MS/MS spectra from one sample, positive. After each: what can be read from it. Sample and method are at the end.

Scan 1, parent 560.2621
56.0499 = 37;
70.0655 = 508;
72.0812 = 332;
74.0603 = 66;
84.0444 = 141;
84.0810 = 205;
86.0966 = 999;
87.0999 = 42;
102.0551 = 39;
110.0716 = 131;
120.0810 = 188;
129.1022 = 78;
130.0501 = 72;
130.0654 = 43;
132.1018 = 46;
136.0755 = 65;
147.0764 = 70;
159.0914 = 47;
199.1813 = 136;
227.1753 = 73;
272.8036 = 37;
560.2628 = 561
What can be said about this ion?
By mass alone: 147.0764 C5H11N2O3+, 130.0501 C5H8NO3+, 120.0810 C8H10N+, 86.0966 C5H12N+, 84.0810 C5H10N+, 84.0444 C4H6NO+, 74.0603 C3H8NO+, 72.0812 C4H10N+, 70.0655 C4H8N+. Formula: undetermined. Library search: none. It comes off at 3.8 min.

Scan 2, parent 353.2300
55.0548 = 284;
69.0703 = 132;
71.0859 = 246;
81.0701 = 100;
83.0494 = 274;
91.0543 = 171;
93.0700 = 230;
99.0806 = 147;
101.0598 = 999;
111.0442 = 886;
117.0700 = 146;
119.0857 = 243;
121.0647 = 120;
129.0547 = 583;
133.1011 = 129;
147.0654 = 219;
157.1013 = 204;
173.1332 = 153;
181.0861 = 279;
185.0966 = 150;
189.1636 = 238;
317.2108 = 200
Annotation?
Tentatively PGI2, CCCCCC(O)C=CC1C(O)CC2OC(=CCCCC(=O)O)CC21 or a related isomer (C20H32O5, [M+H]+). Confidence 0.54. It comes off at 3.8 min.
Possible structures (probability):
- 6-keto-PGF1a, CCCCCC(O)C=CC1C(O)CC(O)C1CC(=O)CCCCC(=O)O as [M+H-H2O]+ (30%)
- PGI2, CCCCCC(O)C=CC1C(O)CC2OC(=CCCCC(=O)O)CC21 as [M+H]+ (19%)
- not listed (51%)
Annotated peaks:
- 317.2108 C20H29O3+ loss of 2 H2O
- 189.1636 C14H21+
- 185.0966 C13H13O+
- 181.0861 C10H13O3+
- 173.1332 C13H17+
- 157.1013 C12H13+
- 147.0654 C6H11O4+
- 133.1011 C10H13+
- 129.0547 C6H9O3+
- 121.0647 C8H9O+
- 119.0857 C9H11+
- 117.0700 C9H9+
- 111.0442 C6H7O2+
- 101.0598 C5H9O2+
- 99.0806 C6H11O+
- 93.0700 C7H9+
- 91.0543 C7H7+
- 83.0494 C5H7O+
- 81.0701 C6H9+
- 71.0859 C5H11+
- 69.0703 C5H9+
- 55.0548 C4H7+

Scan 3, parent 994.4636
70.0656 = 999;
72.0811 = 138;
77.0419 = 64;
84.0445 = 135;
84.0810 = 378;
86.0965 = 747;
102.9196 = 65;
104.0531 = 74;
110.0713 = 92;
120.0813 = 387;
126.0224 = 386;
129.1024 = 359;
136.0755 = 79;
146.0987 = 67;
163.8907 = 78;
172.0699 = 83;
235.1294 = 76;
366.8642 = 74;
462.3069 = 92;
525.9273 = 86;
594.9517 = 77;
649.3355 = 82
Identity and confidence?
By mass alone: 120.0813 C8H10N+, 110.0713 C5H8N3+, 86.0965 C5H12N+, 84.0810 C5H10N+, 84.0445 C4H6NO+, 72.0811 C4H10N+, 70.0656 C4H8N+. Formula: undetermined. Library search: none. It comes off at 3.9 min.

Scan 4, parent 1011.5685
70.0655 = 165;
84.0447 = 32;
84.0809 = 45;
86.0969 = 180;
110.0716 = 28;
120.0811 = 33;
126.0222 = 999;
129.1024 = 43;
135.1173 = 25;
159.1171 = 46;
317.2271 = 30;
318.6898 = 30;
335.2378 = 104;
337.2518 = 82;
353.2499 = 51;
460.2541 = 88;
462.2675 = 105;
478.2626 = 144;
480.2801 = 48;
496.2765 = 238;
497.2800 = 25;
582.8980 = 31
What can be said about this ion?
By mass alone: 86.0969 C5H12N+, 70.0655 C4H8N+. Formula: undetermined. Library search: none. It comes off at 3.9 min.

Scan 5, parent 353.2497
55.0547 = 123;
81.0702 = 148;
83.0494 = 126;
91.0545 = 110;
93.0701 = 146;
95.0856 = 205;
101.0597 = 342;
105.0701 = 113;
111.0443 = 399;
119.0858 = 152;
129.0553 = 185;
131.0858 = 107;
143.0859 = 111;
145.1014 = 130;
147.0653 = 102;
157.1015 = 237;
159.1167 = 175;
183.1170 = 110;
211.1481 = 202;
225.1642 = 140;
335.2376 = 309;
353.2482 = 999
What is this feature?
Tentative composition C24H33O2+. Confidence 0.66. It comes off at 3.9 min.
Annotated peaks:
- 353.2482 C24H33O2+ precursor
- 335.2376 C24H31O+ loss of H2O
- 225.1642 C17H21+
- 211.1481 C16H19+
- 183.1170 C14H15+
- 159.1167 C12H15+
- 157.1015 C12H13+
- 145.1014 C11H13+
- 143.0859 C11H11+
- 131.0858 C10H11+
- 119.0858 C9H11+
- 111.0443 C6H7O2+
- 105.0701 C8H9+
- 101.0597 C5H9O2+
- 95.0856 C7H11+
- 93.0701 C7H9+
- 91.0545 C7H7+
- 83.0494 C5H7O+
- 81.0702 C6H9+
- 55.0547 C4H7+

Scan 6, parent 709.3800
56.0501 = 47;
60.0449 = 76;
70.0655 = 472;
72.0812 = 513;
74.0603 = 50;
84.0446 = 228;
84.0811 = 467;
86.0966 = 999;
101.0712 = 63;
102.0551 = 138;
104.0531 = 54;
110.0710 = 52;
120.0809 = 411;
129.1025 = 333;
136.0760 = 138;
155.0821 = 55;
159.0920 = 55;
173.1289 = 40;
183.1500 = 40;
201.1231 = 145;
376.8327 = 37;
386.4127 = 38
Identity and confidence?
By mass alone: 159.0920 C10H11N2+, 155.0821 C7H11N2O2+, 136.0760 C8H10NO+, 120.0809 C8H10N+, 110.0710 C5H8N3+, 102.0551 C4H8NO2+, 101.0712 C4H9N2O+, 86.0966 C5H12N+, 84.0811 C5H10N+, 84.0446 C4H6NO+, 72.0812 C4H10N+, 70.0655 C4H8N+, 60.0449 C2H6NO+. Formula: undetermined. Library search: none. It comes off at 3.9 min.

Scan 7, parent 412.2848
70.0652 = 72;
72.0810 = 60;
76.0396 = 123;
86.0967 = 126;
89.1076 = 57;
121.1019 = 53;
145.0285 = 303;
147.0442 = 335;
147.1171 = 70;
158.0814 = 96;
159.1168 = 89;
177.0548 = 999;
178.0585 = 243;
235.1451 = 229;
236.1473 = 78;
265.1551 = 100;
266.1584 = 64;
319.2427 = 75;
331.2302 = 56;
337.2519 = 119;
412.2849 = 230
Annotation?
Tentative composition C26H38NO3+. Confidence 0.52. It comes off at 4.0 min.
Annotated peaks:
- 412.2849 C26H38NO3+ precursor
- 337.2519 C24H33O+ loss of C2H5NO2
- 319.2427 C24H31+ loss of C2H7NO3
- 177.0548 C10H9O3+
- 159.1168 C12H15+
- 158.0814 C7H12NO3+
- 147.1171 C11H15+
- 147.0442 C9H7O2+
- 145.0285 C9H5O2+
- 121.1019 C9H13+
- 86.0967 C5H12N+
- 76.0396 C2H6NO2+
- 72.0810 C4H10N+
- 70.0652 C4H8N+

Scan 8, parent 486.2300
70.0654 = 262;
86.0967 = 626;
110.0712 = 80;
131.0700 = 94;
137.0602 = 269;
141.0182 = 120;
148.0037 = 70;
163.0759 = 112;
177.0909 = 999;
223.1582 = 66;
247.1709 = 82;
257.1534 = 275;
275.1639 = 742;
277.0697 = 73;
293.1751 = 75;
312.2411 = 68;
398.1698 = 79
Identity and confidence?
By mass alone: 137.0602 C8H9O2+, 110.0712 C5H8N3+, 86.0967 C5H12N+, 70.0654 C4H8N+. Formula: undetermined. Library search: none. It comes off at 4.0 min.

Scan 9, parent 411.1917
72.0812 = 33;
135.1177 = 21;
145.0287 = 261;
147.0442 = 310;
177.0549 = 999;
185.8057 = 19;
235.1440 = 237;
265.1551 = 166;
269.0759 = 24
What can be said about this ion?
Likely COc1cc(C=CC(=O)NCCCCNC(=O)C=Cc2ccc(O)cc2)ccc1O (C23H26N2O5, [M+H]+). Class: Cinnamic acids and derivatives. Confidence 0.72. It comes off at 4.0 min.
Possible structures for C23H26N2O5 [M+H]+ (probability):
- COc1cc(C=CC(=O)NCCCCNC(=O)C=Cc2ccc(O)cc2)ccc1O (72%)
- Coumaroyl feruloylputrescine, COc1cc(C=CC(=O)N(CCCCN)C(=O)C=Cc2ccc(O)cc2)ccc1O (4%)
- not listed (24%)
Annotated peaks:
- 265.1551 C14H21N2O3+
- 235.1440 C13H19N2O2+ (piece *NCCCCNC(=O)C=Cc1ccc(O)cc1)
- 177.0549 C10H9O3+ feruloyl acylium
- 147.0442 C9H7O2+ coumaroyl acylium
- 145.0287 C9H5O2+

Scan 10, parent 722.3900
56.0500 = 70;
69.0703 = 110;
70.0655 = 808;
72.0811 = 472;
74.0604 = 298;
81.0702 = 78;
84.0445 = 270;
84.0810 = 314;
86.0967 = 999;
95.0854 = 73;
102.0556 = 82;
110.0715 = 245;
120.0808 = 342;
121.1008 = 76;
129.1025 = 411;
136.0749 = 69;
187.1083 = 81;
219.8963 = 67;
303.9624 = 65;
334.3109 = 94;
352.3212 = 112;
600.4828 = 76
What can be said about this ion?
By mass alone: 121.1008 C9H13+, 120.0808 C8H10N+, 110.0715 C5H8N3+, 102.0556 C4H8NO2+, 95.0854 C7H11+, 86.0967 C5H12N+, 84.0810 C5H10N+, 84.0445 C4H6NO+, 81.0702 C6H9+, 74.0604 C3H8NO+, 72.0811 C4H10N+, 70.0655 C4H8N+, 69.0703 C5H9+, 56.0500 C3H6N+. Formula: undetermined. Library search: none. It comes off at 4.0 min.

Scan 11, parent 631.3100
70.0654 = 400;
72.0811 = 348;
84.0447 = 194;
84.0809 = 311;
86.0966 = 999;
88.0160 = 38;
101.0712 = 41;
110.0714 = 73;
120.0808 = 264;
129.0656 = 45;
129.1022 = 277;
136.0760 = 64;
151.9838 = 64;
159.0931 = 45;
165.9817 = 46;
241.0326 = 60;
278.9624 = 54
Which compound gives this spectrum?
Tentative composition C30H51N2O8S2+. Class: Steroids and steroid derivatives. A better scan would help confirm this. Confidence 0.83. It comes off at 4.0 min.
Annotated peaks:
- 278.9624 C8H7O7S2+
- 151.9838 C3H6NO2S2+
- 136.0760 C8H10NO+
- 129.0656 C5H9N2O2+
- 120.0808 C8H10N+
- 101.0712 C4H9N2O+
- 86.0966 C5H12N+
- 84.0809 C5H10N+
- 84.0447 C4H6NO+
- 72.0811 C4H10N+
- 70.0654 C4H8N+

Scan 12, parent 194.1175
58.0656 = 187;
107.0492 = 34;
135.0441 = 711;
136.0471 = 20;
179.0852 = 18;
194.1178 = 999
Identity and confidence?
[M]+ of C11H16NO2; best candidate, uncertain: (4-carboxyphenyl)methyl-trimethylazanium, C[N+](C)(C)Cc1ccc(C(=O)O)cc1. Confidence 0.58. It comes off at 4.0 min.
Possible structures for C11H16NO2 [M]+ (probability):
- (4-carboxyphenyl)methyl-trimethylazanium, C[N+](C)(C)Cc1ccc(C(=O)O)cc1 (58%)
- (3-carboxyphenyl)methyl-trimethylazanium, C[N+](C)(C)Cc1cccc(C(=O)O)c1 (6%)
- not listed (36%)
Annotated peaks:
- 194.1178 C11H16NO2+ precursor
- 135.0441 C8H7O2+ loss of C3H9N
- 107.0492 C7H7O+ loss of C4H9NO
- 58.0656 C3H8N+

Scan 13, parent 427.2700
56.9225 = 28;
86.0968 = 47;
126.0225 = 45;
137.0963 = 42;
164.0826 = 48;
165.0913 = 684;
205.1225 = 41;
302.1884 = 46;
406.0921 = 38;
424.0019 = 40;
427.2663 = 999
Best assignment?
By mass alone: 137.0963 C9H13O+, 86.0968 C5H12N+. Tentative formulas, best first: C24H35N4O3+ (score 0.34, explains 71%). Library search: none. It comes off at 4.1 min.

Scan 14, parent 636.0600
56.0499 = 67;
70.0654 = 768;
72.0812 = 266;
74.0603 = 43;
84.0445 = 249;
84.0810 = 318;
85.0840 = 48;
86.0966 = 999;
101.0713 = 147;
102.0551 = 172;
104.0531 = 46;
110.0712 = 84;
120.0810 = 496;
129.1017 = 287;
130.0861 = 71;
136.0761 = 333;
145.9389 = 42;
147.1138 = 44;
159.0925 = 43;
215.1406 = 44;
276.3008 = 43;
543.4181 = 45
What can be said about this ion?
By mass alone: 136.0761 C8H10NO+, 120.0810 C8H10N+, 110.0712 C5H8N3+, 102.0551 C4H8NO2+, 101.0713 C4H9N2O+, 86.0966 C5H12N+, 84.0810 C5H10N+, 84.0445 C4H6NO+, 72.0812 C4H10N+, 70.0654 C4H8N+, 56.0499 C3H6N+. Formula: undetermined. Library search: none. It comes off at 4.1 min.

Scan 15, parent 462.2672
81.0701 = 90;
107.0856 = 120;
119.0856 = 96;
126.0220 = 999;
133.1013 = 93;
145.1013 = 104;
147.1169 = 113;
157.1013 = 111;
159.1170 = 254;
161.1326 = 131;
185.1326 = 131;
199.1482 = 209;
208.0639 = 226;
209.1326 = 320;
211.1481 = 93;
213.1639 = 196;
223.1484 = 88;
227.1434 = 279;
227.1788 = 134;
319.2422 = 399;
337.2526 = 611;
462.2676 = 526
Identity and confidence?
Tentative composition C26H40NO4S+. Confidence 0.64. It comes off at 4.1 min.
Annotated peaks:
- 462.2676 C26H40NO4S+ precursor
- 337.2526 C24H33O+
- 319.2422 C24H31+
- 227.1788 C17H23+
- 227.1434 C16H19O+
- 223.1484 C17H19+
- 213.1639 C16H21+
- 211.1481 C16H19+
- 209.1326 C16H17+
- 208.0639 C7H14NO4S+
- 199.1482 C15H19+
- 185.1326 C14H17+
- 161.1326 C12H17+
- 159.1170 C12H15+
- 157.1013 C12H13+
- 147.1169 C11H15+
- 145.1013 C11H13+
- 133.1013 C10H13+
- 126.0220 C2H8NO3S+
- 119.0856 C9H11+
- 107.0856 C8H11+
- 81.0701 C6H9+

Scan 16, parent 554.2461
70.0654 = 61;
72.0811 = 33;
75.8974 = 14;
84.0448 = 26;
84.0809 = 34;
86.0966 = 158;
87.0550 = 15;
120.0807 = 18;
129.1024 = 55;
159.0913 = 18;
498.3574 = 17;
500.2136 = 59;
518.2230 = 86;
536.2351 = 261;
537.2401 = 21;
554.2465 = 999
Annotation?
Losses from the precursor: H2O to 536.2351, 3 H2O to 500.2136. By mass alone: 159.0913 C10H11N2+, 120.0807 C8H10N+, 87.0550 C3H7N2O+, 86.0966 C5H12N+, 84.0809 C5H10N+, 84.0448 C4H6NO+, 72.0811 C4H10N+, 70.0654 C4H8N+. Tentative formulas, best first: C24H36N5O10+ (score 0.23, explains 88%). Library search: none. It comes off at 4.1 min.

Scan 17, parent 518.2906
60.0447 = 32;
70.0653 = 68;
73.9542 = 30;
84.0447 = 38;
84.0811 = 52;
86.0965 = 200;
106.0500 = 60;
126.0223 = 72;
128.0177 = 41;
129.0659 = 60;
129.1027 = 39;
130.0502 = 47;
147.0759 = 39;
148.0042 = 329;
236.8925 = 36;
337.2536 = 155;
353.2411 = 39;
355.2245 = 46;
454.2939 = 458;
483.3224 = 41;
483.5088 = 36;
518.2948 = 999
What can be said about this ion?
By mass alone: 147.0759 C5H11N2O3+, 130.0502 C5H8NO3+, 129.0659 C5H9N2O2+, 106.0500 C3H8NO3+, 86.0965 C5H12N+, 84.0811 C5H10N+, 84.0447 C4H6NO+, 70.0653 C4H8N+, 60.0447 C2H6NO+. Formula: undetermined. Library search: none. It comes off at 4.2 min.

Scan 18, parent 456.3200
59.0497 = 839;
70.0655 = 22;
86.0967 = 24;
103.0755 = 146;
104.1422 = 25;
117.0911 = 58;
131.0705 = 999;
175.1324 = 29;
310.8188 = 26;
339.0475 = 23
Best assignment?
By mass alone: 131.0705 C6H11O3+, 117.0911 C6H13O2+, 103.0755 C5H11O2+, 59.0497 C3H7O+. Formula: undetermined. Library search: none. It comes off at 4.2 min.

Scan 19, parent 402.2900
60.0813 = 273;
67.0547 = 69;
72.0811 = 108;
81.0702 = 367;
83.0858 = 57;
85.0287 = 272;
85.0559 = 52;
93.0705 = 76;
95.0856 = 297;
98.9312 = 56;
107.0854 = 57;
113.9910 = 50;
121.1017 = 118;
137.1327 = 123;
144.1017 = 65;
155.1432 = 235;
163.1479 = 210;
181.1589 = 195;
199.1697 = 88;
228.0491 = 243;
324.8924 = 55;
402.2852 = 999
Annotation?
By mass alone: 163.1479 C12H19+, 155.1432 C10H19O+, 137.1327 C10H17+, 121.1017 C9H13+, 107.0854 C8H11+, 95.0856 C7H11+, 93.0705 C7H9+, 85.0287 C4H5O2+, 83.0858 C6H11+, 81.0702 C6H9+, 72.0811 C4H10N+, 67.0547 C5H7+, 60.0813 C3H10N+. Formula: undetermined. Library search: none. It comes off at 4.2 min.

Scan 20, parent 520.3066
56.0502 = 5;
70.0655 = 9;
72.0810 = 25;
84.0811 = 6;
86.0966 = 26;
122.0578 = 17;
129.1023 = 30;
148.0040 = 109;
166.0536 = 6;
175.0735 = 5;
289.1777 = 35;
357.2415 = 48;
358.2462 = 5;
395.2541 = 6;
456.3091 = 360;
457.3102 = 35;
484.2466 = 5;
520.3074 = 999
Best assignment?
Ion C27H47NNaO5S+, likely [M+Na]+ of C27H47NO5S; structure open. Confidence 0.75. It comes off at 4.2 min.
Annotated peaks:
- 520.3074 C27H47NNaO5S+ precursor
- 456.3091 C26H43NNaO4+ loss of CH4OS
- 357.2415 C21H34NaO3+
- 289.1777 C16H26NaO3+
- 122.0578 C5H9NNaO+
- 86.0966 C5H12N+
- 72.0810 C4H10N+

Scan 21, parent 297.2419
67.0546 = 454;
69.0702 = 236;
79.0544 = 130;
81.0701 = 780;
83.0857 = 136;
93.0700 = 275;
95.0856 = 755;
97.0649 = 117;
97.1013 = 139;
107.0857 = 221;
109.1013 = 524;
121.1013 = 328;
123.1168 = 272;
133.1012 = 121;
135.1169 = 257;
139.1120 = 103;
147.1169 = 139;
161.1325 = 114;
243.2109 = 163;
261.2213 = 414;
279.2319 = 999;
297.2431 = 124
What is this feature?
Tentatively the lipid FA 18:1;O2 (C18H34O4, [M+H-H2O]+). Confidence 0.55. It comes off at 4.2 min.
Annotated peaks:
- 297.2431 C18H33O3+ precursor
- 279.2319 C18H31O2+ loss of H2O
- 261.2213 C18H29O+ loss of 2 H2O
- 243.2109 C18H27+ loss of 3 H2O
- 161.1325 C12H17+
- 147.1169 C11H15+
- 139.1120 C9H15O+
- 135.1169 C10H15+
- 133.1012 C10H13+
- 123.1168 C9H15+
- 121.1013 C9H13+
- 109.1013 C8H13+
- 107.0857 C8H11+
- 97.1013 C7H13+
- 97.0649 C6H9O+
- 95.0856 C7H11+
- 93.0700 C7H9+
- 83.0857 C6H11+
- 81.0701 C6H9+
- 79.0544 C6H7+
- 69.0702 C5H9+
- 67.0546 C5H7+

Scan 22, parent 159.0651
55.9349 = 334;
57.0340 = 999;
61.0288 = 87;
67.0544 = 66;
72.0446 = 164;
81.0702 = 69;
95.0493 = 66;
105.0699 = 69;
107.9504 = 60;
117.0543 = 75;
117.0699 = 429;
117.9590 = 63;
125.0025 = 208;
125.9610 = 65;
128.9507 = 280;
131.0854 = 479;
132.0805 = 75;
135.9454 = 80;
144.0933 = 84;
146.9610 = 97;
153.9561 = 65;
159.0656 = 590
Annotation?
Ion C7H11O4+, likely [M+H]+ of C7H10O4; structure open. It comes off at 4.3 min.

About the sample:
Sample origin: Mus musculus
Instrument: Q Exactive
Extract: methanol-water (1:1)
Method: reverse phase C18, positive ESI, Q Exactive
Material: jejunum
Study: ABX 3D Mouse Plates 1-16
